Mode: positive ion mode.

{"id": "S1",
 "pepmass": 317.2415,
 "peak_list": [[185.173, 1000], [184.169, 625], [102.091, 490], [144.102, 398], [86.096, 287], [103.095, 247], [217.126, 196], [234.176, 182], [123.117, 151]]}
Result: By mass alone: 102.091 C5H12NO+, 86.096 C5H12N+. The spectrum may be mixed. Observed at 58 s. CE 30.

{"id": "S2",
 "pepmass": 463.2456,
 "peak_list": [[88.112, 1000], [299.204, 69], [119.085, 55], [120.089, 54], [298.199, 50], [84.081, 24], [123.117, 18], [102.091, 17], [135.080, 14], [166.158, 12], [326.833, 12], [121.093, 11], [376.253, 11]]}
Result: By mass alone: 119.085 C9H11+, 88.112 C5H14N+. The spectrum may be mixed. Observed at 61 s. CE 30.

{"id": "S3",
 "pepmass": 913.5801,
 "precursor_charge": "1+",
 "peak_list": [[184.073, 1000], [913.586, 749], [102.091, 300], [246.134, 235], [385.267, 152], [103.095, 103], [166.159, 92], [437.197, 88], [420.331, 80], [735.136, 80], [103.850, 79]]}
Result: By mass alone: 166.159 C11H20N+, 102.091 C5H12NO+. Observed at 67 s. CE 30.

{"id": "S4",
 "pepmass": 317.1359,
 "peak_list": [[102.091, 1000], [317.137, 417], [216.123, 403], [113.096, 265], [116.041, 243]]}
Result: Tentative composition C16H22NaO5+. This ion alone may not settle the call. The spectrum may be mixed. Observed at 68 s. CE 30.

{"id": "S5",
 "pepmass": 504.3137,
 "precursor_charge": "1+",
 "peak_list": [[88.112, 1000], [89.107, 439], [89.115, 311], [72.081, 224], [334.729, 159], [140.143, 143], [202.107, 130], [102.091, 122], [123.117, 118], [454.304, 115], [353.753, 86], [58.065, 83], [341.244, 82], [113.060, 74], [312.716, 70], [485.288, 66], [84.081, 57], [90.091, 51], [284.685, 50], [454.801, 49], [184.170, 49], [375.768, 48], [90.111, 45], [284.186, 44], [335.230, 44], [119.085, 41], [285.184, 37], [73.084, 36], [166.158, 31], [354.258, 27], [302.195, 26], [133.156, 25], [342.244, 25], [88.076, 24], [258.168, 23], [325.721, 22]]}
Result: By mass alone: 140.143 C9H18N+, 123.117 C9H15+, 113.060 C6H9O2+, 102.091 C5H12NO+, 90.091 C4H12NO+, 89.107 C4H13N2+, 88.112 C5H14N+, 84.081 C5H10N+, 72.081 C4H10N+, 58.065 C3H8N+. The spectrum may be mixed. Observed at 69 s. CE 30.

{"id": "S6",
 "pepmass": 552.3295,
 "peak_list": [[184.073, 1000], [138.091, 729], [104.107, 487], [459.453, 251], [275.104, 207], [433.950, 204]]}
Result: Tentative composition C26H51NO9P+. (p = 0.66). Observed at 69 s. CE 30.
Peaks: 275.104 = C12H20O5P+; 184.073 = C5H15NO4P+; 138.091 = C8H12NO+; 104.107 = C5H14NO+

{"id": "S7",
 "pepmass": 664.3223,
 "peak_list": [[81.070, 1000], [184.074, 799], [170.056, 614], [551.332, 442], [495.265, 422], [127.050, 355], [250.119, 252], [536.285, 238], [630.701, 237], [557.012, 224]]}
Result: By mass alone: 170.056 C6H8N3O3+, 127.050 C5H7N2O2+, 81.070 C6H9+. Observed at 70 s. CE 30.

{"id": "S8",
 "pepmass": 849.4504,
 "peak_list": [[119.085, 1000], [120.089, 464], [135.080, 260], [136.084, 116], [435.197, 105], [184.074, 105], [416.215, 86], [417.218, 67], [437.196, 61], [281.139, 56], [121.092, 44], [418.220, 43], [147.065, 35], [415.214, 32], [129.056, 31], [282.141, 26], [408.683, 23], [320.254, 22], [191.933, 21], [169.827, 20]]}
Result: By mass alone: 135.080 C9H11O+, 119.085 C9H11+. Observed at 74 s. CE 30.

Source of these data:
Organism or sample type: Caenorhabditis elegans
MS platform: Thermo Orbitrap ID-X Tribrid
Study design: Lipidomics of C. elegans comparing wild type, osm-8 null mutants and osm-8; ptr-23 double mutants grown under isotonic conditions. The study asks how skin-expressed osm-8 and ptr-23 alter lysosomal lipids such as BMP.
Method: positive mode lipidomics, C18
Material: whole worms (day 1 adults)
Time: day 1 adult
Medium: NGM plates with OP50, 51 mM NaCl
Genotype: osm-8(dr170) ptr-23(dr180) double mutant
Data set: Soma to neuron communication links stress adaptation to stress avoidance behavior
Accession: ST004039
